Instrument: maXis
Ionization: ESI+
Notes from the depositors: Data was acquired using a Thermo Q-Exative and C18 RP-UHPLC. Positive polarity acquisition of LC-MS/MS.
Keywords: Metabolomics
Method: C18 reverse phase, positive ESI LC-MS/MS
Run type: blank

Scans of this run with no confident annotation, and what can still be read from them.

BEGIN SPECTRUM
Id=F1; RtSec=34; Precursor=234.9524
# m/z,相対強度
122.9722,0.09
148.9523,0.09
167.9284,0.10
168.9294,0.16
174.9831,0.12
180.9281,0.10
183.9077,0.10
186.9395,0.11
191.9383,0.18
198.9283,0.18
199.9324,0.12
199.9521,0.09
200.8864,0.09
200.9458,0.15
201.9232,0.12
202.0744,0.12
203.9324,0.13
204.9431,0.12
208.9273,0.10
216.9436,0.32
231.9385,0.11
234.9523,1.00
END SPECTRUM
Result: Reads as inorganic or metal-containing ion. Confidence 0.65.

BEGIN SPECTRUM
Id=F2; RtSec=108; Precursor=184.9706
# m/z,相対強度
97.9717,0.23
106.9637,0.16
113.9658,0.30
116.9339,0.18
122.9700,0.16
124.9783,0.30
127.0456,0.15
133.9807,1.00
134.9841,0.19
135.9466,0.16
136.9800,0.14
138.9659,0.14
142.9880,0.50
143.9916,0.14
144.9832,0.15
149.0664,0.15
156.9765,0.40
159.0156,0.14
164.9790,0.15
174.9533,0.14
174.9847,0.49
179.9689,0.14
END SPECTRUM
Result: Reads as inorganic or metal-containing ion. Confidence 0.65.

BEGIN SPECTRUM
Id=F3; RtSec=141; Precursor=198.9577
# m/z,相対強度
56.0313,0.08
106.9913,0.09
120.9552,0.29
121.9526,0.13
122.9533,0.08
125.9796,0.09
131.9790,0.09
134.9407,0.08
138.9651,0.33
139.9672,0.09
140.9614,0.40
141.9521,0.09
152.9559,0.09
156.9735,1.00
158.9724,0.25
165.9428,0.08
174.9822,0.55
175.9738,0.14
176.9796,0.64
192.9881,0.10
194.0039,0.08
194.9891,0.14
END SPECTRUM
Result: Reads as inorganic or metal-containing ion. Confidence 0.65.

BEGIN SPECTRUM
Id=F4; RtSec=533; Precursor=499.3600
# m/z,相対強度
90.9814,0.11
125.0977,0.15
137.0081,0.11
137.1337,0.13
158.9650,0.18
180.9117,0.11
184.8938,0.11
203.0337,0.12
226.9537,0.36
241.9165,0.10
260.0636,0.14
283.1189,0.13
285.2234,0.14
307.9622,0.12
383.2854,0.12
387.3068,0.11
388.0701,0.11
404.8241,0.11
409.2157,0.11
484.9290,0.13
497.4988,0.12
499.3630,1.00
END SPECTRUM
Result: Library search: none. No confident formula. Low-mass fragments fit 137.1337 C10H17+, 125.0977 C8H13O+.
